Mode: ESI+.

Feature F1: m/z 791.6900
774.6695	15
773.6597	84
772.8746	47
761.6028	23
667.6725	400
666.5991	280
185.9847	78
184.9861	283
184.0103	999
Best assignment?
Ion formula probably C45H94N2O6P+. What was isolated is the M+2 isotope of that ion. RT 23.6 min.

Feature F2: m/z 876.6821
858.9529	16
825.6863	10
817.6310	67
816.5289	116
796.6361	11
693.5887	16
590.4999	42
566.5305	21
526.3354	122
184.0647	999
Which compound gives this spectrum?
Ion formula probably C52H95NO7P+. This scan alone may not settle the call. RT 23.7 min.

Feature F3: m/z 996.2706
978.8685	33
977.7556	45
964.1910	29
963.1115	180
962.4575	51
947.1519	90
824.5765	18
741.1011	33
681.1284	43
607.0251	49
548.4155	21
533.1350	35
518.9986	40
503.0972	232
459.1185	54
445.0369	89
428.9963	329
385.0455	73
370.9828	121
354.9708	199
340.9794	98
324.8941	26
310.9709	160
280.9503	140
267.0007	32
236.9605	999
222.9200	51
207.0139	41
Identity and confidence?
Likely siloxane background ion. This scan alone may not settle the call. RT 23.7 min.

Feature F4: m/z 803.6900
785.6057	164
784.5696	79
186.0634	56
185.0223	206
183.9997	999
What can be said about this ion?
Ion formula probably C46H94N2O6P+. What was isolated is the M+2 isotope of that ion. RT 23.9 min.

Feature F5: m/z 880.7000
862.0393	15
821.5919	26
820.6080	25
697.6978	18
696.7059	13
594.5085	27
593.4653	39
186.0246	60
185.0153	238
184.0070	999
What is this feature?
Ion formula probably C52H97NO7P+. What was isolated is the M+2 isotope of that ion. RT 23.9 min.

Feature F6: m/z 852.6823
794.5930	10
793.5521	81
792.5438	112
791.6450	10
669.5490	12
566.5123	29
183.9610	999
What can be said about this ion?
The ion is C50H95NO7P+. This scan alone may not settle the call. Much of the strong signal is not assigned to this ion. RT 23.9 min.

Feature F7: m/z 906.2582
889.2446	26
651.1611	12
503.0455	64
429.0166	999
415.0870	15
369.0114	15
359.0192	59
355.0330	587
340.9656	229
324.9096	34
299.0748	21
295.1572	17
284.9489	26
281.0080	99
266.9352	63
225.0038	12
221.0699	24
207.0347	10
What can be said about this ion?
Likely siloxane background ion. This scan alone may not settle the call. RT 24.1 min.

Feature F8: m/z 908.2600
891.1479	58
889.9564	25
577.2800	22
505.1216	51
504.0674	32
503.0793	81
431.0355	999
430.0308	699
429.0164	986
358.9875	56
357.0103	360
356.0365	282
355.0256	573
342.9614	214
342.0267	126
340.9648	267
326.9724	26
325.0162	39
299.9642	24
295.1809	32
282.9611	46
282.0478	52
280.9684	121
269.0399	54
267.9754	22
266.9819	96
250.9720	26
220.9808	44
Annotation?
Likely siloxane background ion. This scan alone may not settle the call. RT 24.1 min.

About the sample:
Sample origin: Homo sapiens
Mass spectrometer: LTQ Velos ETD
Sample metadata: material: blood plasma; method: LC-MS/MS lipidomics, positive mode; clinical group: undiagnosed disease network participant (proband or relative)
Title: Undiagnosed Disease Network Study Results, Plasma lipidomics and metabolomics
